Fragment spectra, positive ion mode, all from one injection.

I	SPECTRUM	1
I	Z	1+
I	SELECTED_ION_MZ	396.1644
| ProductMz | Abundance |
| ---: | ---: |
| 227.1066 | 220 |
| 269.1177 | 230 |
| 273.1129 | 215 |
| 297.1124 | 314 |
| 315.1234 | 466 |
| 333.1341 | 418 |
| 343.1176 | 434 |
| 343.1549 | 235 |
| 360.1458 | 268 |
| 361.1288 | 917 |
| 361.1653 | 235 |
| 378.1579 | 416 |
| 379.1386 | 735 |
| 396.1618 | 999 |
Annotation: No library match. Formula candidates: C19H26NO8+ (74% of fragment height). Assuming C19H26NO8+: assigned ions: 379.1386 C19H23O8+, 361.1288 C19H21O7+, 360.1458 C19H22NO6+, 343.1176 C19H19O6+, 333.1341 C18H21O6+, 315.1234 C18H19O5+, 297.1124 C18H17O4+, 273.1129 C16H17O4+, 269.1177 C17H17O3+, 227.1066 C15H15O2+. Losses from the precursor: NH3 to 379.1386, H2O + NH3 to 361.1288. It comes off at 3.8 min.

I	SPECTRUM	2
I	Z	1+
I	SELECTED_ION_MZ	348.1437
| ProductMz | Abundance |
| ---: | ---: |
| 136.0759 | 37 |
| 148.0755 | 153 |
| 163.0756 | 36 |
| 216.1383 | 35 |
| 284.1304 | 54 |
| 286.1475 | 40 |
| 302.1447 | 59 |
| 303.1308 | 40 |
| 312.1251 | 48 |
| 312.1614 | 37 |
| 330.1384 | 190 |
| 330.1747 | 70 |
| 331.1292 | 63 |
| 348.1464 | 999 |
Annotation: Best ion formula, uncertain: C18H22NO6+. This scan alone may not settle the call. It comes off at 3.3 min.

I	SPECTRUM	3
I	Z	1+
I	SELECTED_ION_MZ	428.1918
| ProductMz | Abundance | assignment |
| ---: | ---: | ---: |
| 150.0775 | 779 |  |
| 227.1064 | 288 | C15H15O2+ |
| 311.1278 | 311 | C19H19O4+ |
| 329.1392 | 373 | C19H21O5+ |
| 347.1124 | 471 | C18H19O7+ |
| 347.1477 | 470 |  |
| 357.1339 | 461 | C20H21O6+ |
| 365.1196 | 378 |  |
| 375.1020 | 324 |  |
| 375.1454 | 884 | C20H23O7+ |
| 393.1169 | 698 |  |
| 393.1606 | 999 |  |
| 411.1180 | 407 |  |
| 411.1674 | 300 |  |
Annotation: Best ion formula, uncertain: C20H30NO9+. This ion alone may not settle the call. (p = 0.70). It comes off at 3.5 min.

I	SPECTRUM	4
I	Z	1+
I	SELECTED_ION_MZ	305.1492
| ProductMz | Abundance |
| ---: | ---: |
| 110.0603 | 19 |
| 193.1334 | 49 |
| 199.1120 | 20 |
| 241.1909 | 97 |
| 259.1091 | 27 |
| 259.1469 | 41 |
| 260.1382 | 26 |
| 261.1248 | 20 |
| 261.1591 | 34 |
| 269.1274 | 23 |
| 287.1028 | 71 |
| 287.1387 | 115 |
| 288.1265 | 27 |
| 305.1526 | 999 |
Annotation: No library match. No confident formula. Losses from the precursor: H2O to 287.1387, CO2 to 261.1591, C2H6O to 259.1091. Fragments with one fitting formula: 110.0603 C6H8NO+. It comes off at 3.3 min.

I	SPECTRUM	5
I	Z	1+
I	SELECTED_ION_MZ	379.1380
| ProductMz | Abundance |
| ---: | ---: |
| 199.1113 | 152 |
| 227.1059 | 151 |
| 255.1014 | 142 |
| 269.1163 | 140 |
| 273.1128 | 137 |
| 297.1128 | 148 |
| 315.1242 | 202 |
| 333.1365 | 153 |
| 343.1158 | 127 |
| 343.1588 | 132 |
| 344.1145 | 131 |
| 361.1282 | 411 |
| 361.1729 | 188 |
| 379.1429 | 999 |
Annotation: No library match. No confident formula. Losses from the precursor: H2O to 361.1282. It comes off at 3.5 min.

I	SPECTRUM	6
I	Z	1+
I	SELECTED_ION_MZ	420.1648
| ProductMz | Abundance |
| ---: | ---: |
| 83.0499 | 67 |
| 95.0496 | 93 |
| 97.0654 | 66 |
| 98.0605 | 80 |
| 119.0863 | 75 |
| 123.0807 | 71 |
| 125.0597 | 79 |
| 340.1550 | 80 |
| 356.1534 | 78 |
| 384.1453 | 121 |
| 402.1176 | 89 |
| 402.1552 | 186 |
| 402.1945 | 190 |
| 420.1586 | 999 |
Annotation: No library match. No confident formula. Losses from the precursor: H2O to 402.1552, 2 H2O to 384.1453. Fragments with one fitting formula: 125.0597 C7H9O2+, 123.0807 C8H11O+, 98.0605 C5H8NO+, 97.0654 C6H9O+, 95.0496 C6H7O+. It comes off at 3.3 min.

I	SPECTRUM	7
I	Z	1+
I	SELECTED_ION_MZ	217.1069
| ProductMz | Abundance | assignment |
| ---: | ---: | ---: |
| 83.0497 | 173 | C5H7O+ |
| 83.0863 | 46 | C6H11+ |
| 85.0654 | 49 | C5H9O+ |
| 87.0445 | 47 | C4H7O2+ |
| 89.0239 | 52 | C3H5O3+ |
| 101.0601 | 54 | C5H9O2+ |
| 111.0443 | 238 | C6H7O2+ |
| 127.0755 | 69 | C7H11O2+ |
| 129.0547 | 99 | C6H9O3+ |
| 143.0852 | 52 |  |
| 155.0702 | 999 | C8H11O3+ |
| 171.1165 | 48 |  |
| 173.0810 | 129 | C8H13O4+ |
| 199.0847 | 60 |  |
Annotation: Ion C10H17O5+, likely [M+H]+ of C10H16O5; structure open. (p = 0.85). It comes off at 3.5 min.
Possible structures (probability): Lactone G (AA-DEG), O=C1CCCCC(=O)OCCOCCO1 as [M+H]+, p=30% | bis(2-hydroxyethyl) hexanedioate, O=C(CCCCC(=O)OCCO)OCCO as [M+H-H2O]+, p=14% | something else, p=56%

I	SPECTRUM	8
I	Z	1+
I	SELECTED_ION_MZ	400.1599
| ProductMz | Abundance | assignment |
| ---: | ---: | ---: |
| 111.0444 | 401 | C6H7O2+ |
| 231.1005 | 265 |  |
| 277.1079 | 289 | C15H17O5+ |
| 301.1071 | 330 | C17H17O5+ |
| 301.1433 | 401 |  |
| 319.1178 | 630 | C17H19O6+ |
| 319.1545 | 357 |  |
| 329.1385 | 446 |  |
| 337.1270 | 384 |  |
| 347.1124 | 576 | C18H19O7+ |
| 347.1497 | 621 |  |
| 365.1236 | 999 | C18H21O8+ |
| 365.1601 | 685 |  |
| 383.1292 | 708 |  |
Annotation: Best ion formula, uncertain: C18H26NO9+. This ion alone may not settle the call. (p = 0.66). It comes off at 3.7 min.

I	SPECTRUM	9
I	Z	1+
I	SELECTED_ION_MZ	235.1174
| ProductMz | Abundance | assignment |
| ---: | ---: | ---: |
| 83.0497 | 151 | C5H7O+ |
| 89.0237 | 31 |  |
| 101.0601 | 139 | C5H9O2+ |
| 111.0443 | 332 | C6H7O2+ |
| 127.0754 | 40 | C7H11O2+ |
| 129.0547 | 149 | C6H9O3+ |
| 155.0702 | 799 | C8H11O3+ |
| 173.0808 | 999 | C8H13O4+ |
| 199.0963 | 40 | C10H15O4+ |
| 217.1072 | 557 | C10H17O5+ |
Annotation: [M+H]+ of C10H18O6; best candidate, uncertain: 6-[2-(2-hydroxyethoxy)ethoxy]-6-oxohexanoic acid, O=C(O)CCCCC(=O)OCCOCCO. Likely class: Hydroxy acids and derivatives. (p = 0.53). It comes off at 3.4 min.
Possible structures for C10H18O6 [M+H]+ (probability): 6-[2-(2-hydroxyethoxy)ethoxy]-6-oxohexanoic acid, O=C(O)CCCCC(=O)OCCOCCO, p=53% | bis(2-hydroxyethyl) hexanedioate, O=C(CCCCC(=O)OCCO)OCCO, p=18% | something else, p=29%

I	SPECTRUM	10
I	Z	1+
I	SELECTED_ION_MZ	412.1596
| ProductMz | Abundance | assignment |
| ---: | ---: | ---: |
| 271.1331 | 237 | C17H19O3+ |
| 285.1125 | 206 | C17H17O4+ |
| 303.1232 | 217 | C17H19O5+ |
| 313.1075 | 305 | C18H17O5+ |
| 313.1439 | 318 |  |
| 331.1176 | 494 | C18H19O6+ |
| 331.1548 | 256 |  |
| 341.1389 | 259 |  |
| 349.1270 | 634 |  |
| 359.1124 | 736 | C19H19O7+ |
| 359.1501 | 498 |  |
| 377.1231 | 999 | C19H21O8+ |
| 377.1608 | 539 |  |
| 395.1292 | 665 |  |
Annotation: Ion C19H26NO9+, likely [M+NH4]+ of C19H22O9; structure open. (p = 0.89). It comes off at 3.7 min.

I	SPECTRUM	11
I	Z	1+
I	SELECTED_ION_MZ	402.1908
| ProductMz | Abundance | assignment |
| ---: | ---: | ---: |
| 161.0962 | 223 | C11H13O+ |
| 215.1071 | 311 | C14H15O2+ |
| 303.1211 | 378 |  |
| 321.1335 | 411 | C17H21O6+ |
| 331.1180 | 335 | C18H19O6+ |
| 339.1425 | 297 |  |
| 342.1708 | 929 | C20H24NO4+ |
| 349.0899 | 218 |  |
| 349.1284 | 749 |  |
| 367.0991 | 328 |  |
| 367.1385 | 999 |  |
| 384.1460 | 384 |  |
| 384.1851 | 299 |  |
| 385.1519 | 299 |  |
Annotation: Best ion formula, uncertain: C22H28NO6+. This scan alone may not settle the call. (p = 0.86). It comes off at 3.4 min.

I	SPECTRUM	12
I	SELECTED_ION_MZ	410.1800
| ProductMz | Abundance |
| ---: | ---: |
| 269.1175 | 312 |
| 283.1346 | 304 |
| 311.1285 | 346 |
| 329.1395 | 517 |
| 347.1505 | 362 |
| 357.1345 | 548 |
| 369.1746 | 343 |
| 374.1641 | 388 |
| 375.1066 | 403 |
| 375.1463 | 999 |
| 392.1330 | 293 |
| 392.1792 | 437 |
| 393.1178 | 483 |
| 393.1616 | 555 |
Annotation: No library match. No confident formula. It comes off at 3.7 min.

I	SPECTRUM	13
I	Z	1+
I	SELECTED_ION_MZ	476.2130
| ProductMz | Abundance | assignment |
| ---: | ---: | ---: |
| 109.0651 | 75 | C7H9O+ |
| 125.0596 | 69 | C7H9O2+ |
| 165.0908 | 76 | C10H13O2+ |
| 193.0859 | 100 | C11H13O3+ |
| 261.1111 | 83 |  |
| 305.1023 | 82 |  |
| 323.1118 | 89 |  |
| 341.1229 | 999 | C16H21O8+ |
| 351.1073 | 133 |  |
| 369.1178 | 95 |  |
| 405.1557 | 69 | C21H25O8+ |
| 423.1666 | 132 | C21H27O9+ |
| 441.1756 | 79 | C21H29O10+ |
| 459.1873 | 133 | C21H31O11+ |
Annotation: Best ion formula, uncertain: C21H34NO11+. (p = 0.65). It comes off at 3.6 min.

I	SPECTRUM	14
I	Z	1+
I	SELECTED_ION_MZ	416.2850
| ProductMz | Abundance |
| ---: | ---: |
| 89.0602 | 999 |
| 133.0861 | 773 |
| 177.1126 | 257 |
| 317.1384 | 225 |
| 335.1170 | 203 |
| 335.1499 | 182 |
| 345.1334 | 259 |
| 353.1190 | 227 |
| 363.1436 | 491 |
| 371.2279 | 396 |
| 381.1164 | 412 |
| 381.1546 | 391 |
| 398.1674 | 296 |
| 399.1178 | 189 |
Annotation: Best ion formula, uncertain: C18H42NO9+. This scan alone may not settle the call. It comes off at 3.7 min.

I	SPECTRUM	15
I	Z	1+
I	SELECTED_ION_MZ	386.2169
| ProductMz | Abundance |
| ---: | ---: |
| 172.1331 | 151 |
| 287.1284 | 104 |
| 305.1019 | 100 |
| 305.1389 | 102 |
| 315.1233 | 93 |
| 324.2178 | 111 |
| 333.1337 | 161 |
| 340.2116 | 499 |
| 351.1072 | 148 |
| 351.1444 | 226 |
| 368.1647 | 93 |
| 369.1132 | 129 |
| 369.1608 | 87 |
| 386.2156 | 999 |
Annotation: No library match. No confident formula. Losses from the precursor: CH2O2 to 340.2116. Fragments with one fitting formula: 172.1331 C9H18NO2+. It comes off at 3.4 min.

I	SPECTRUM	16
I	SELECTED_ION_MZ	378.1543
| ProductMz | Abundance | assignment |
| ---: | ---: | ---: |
| 270.1130 | 58 | C16H16NO3+ |
| 272.1300 | 45 |  |
| 314.1411 | 59 |  |
| 315.1273 | 51 |  |
| 316.1560 | 45 |  |
| 332.1529 | 80 |  |
| 342.1380 | 102 |  |
| 342.1726 | 46 |  |
| 343.1212 | 46 |  |
| 360.1091 | 59 |  |
| 360.1451 | 254 | C19H22NO6+ |
| 360.1825 | 85 |  |
| 361.1302 | 92 |  |
| 378.1565 | 999 | C19H24NO7+ precursor |
Annotation: Ion C19H24NO7+, likely [M+H]+ of C19H23NO7; structure open. (p = 0.74). It comes off at 3.5 min.

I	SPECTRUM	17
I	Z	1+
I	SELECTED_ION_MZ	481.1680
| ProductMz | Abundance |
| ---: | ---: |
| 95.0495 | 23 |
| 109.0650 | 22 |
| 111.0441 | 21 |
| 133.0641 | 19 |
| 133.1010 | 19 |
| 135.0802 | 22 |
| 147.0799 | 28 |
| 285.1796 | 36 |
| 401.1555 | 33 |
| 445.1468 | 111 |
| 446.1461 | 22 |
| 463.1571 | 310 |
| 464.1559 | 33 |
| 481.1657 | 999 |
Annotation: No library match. No confident formula. Fragments with one fitting formula: 135.0802 C9H11O+, 133.1010 C10H13+, 111.0441 C6H7O2+, 109.0650 C7H9O+, 95.0495 C6H7O+. It comes off at 3.7 min.

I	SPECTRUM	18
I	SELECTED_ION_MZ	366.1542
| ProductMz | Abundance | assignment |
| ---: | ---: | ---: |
| 98.0605 | 81 | C5H8NO+ |
| 118.0655 | 66 | C8H8N+ |
| 120.0810 | 71 | C8H10N+ |
| 124.0758 | 61 | C7H10NO+ |
| 257.1171 | 60 | C16H17O3+ |
| 285.1121 | 62 | C17H17O4+ |
| 302.1411 | 74 |  |
| 303.1270 | 88 |  |
| 330.1349 | 111 | C18H20NO5+ |
| 331.1208 | 114 |  |
| 348.1485 | 294 |  |
| 348.1850 | 63 |  |
| 349.1334 | 152 |  |
| 366.1562 | 999 | C18H24NO7+ precursor |
Annotation: Best ion formula, uncertain: C18H24NO7+. (p = 0.82). It comes off at 3.3 min.

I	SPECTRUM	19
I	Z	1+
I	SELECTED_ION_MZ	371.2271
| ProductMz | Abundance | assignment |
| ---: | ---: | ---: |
| 87.0447 | 43 | C4H7O2+ |
| 89.0602 | 999 | C4H9O2+ |
| 133.0860 | 538 | C6H13O3+ |
| 177.1120 | 101 | C8H17O4+ |
| 325.2213 | 49 |  |
| 336.1132 | 31 |  |
| 336.1506 | 32 |  |
| 353.1564 | 38 |  |
Annotation: [M+H]+ of C16H34O9; best candidate, uncertain: Octaethylene glycol, OCCOCCOCCOCCOCCOCCOCCOCCO. (p = 0.63). It comes off at 3.7 min.
Possible structures for C16H34O9 [M+H]+ (probability): Octaethylene glycol, OCCOCCOCCOCCOCCOCCOCCOCCO, p=63% | something else, p=37%

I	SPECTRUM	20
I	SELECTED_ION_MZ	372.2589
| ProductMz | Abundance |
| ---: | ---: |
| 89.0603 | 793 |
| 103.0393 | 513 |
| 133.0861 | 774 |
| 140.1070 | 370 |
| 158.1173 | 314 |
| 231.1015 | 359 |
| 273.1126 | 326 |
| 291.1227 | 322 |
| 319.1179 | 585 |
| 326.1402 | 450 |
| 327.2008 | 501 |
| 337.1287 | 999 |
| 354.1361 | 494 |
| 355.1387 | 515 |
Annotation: Composition C16H38NO8+; not identified further. This scan alone may not settle the call. It comes off at 3.4 min.

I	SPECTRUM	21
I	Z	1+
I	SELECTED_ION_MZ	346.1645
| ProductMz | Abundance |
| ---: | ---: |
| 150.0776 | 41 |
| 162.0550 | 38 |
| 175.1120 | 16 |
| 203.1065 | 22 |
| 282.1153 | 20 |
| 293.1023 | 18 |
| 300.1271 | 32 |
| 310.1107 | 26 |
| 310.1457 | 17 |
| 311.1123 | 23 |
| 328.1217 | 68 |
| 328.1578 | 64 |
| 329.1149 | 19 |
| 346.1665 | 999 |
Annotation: Best ion formula, uncertain: C19H24NO5+. This scan alone may not settle the call. It comes off at 3.5 min.

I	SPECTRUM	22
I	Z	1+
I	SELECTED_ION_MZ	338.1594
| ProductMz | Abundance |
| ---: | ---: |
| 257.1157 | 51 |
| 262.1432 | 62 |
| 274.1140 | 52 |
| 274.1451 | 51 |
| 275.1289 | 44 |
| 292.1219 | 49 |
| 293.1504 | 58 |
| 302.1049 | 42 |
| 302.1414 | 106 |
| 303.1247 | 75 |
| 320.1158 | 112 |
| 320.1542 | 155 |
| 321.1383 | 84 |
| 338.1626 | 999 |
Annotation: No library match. No confident formula. Losses from the precursor: CH2O2 + H2O to 274.1451. It comes off at 3.5 min.

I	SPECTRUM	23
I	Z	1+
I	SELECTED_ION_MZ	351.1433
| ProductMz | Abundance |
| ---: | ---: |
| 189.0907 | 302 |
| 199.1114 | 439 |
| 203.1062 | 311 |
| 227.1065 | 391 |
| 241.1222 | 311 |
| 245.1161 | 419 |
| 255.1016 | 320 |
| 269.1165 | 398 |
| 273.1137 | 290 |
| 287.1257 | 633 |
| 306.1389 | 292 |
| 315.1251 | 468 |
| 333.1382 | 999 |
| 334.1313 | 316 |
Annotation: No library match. No confident formula. Losses from the precursor: C6H10O5 to 189.0907. It comes off at 3.7 min.

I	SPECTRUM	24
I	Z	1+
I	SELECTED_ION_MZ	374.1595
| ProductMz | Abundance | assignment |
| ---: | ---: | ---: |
| 89.0602 | 20 | C4H9O2+ |
| 162.0548 | 60 | C9H8NO2+ |
| 178.0499 | 18 | C9H8NO3+ |
| 293.1365 | 17 |  |
| 314.1402 | 19 |  |
| 321.1328 | 26 | C17H21O6+ |
| 328.1555 | 24 | C19H22NO4+ |
| 338.1400 | 19 | C20H20NO4+ |
| 339.1050 | 28 |  |
| 339.1448 | 27 |  |
| 356.1180 | 19 |  |
| 356.1522 | 105 |  |
| 357.1084 | 17 |  |
| 374.1613 | 999 | C20H24NO6+ precursor |
Annotation: Best ion formula, uncertain: C20H24NO6+. (p = 0.68). It comes off at 3.5 min.

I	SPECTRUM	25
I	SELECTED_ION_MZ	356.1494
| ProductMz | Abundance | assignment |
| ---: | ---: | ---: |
| 147.0223 | 38 |  |
| 238.0871 | 28 | C15H12NO2+ |
| 257.1181 | 32 | C16H17O3+ |
| 275.1273 | 34 | C16H19O4+ |
| 278.1181 | 47 | C18H16NO2+ |
| 296.1276 | 149 |  |
| 303.1227 | 40 | C17H19O5+ |
| 314.1382 | 129 | C18H20NO4+ |
| 321.0965 | 31 |  |
| 321.1328 | 72 |  |
| 338.1388 | 114 | C20H20NO4+ |
| 339.1035 | 36 |  |
| 339.1476 | 40 | C20H21NO4+• |
| 356.1494 | 999 | C20H22NO5+ precursor |
Annotation: Best ion formula, uncertain: C20H22NO5+. This ion alone may not settle the call. (p = 0.81). It comes off at 3.3 min.

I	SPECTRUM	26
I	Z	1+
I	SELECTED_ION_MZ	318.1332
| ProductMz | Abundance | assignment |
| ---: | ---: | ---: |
| 136.0757 | 247 | C8H10NO+ |
| 174.0911 | 73 | C11H12NO+ |
| 230.1166 | 55 |  |
| 254.1185 | 20 | C16H16NO2+ |
| 272.1273 | 85 |  |
| 273.1236 | 22 |  |
| 274.1440 | 22 | C16H20NO3+ |
| 290.1385 | 446 | C16H20NO4+ |
| 295.1838 | 43 |  |
| 300.0909 | 22 |  |
| 300.1274 | 75 |  |
| 300.1624 | 34 |  |
| 309.1809 | 23 |  |
| 318.1350 | 999 | C17H20NO5+ precursor |
Annotation: Ion C17H20NO5+, likely [M+H]+ of C17H19NO5; structure open. (p = 0.81). It comes off at 3.5 min.

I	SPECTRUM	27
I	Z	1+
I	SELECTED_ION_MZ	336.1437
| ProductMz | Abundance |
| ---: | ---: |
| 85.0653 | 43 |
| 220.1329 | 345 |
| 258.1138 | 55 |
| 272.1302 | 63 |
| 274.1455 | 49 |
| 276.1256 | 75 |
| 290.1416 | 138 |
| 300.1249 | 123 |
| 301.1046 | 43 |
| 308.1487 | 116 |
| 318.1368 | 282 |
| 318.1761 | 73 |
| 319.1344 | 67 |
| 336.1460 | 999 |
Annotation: Best ion formula, uncertain: C17H22NO6+. It comes off at 3.6 min.

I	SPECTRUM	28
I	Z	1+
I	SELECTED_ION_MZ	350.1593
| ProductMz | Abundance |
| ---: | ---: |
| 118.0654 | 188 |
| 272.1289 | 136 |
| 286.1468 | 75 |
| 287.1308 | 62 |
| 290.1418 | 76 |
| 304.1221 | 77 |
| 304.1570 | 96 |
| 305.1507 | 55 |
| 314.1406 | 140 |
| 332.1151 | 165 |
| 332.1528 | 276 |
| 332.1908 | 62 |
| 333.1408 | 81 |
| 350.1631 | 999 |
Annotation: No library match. No confident formula. Fragments with one fitting formula: 118.0654 C8H8N+. It comes off at 3.7 min.

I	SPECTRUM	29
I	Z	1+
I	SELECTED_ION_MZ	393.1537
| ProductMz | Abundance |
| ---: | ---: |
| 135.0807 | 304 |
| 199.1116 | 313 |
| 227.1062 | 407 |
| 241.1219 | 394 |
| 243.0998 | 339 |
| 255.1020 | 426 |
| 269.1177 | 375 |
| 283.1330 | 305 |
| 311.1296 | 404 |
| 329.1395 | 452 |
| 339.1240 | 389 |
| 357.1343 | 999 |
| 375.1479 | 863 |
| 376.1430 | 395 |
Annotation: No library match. No confident formula. Losses from the precursor: 2 H2O to 357.1343, 3 H2O to 339.1240, CH2O2 + H2O to 329.1395. Fragments with one fitting formula: 135.0807 C9H11O+. It comes off at 3.6 min.

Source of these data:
Source given for the study: environmental samples
Instrument: Q Exactive
Preparation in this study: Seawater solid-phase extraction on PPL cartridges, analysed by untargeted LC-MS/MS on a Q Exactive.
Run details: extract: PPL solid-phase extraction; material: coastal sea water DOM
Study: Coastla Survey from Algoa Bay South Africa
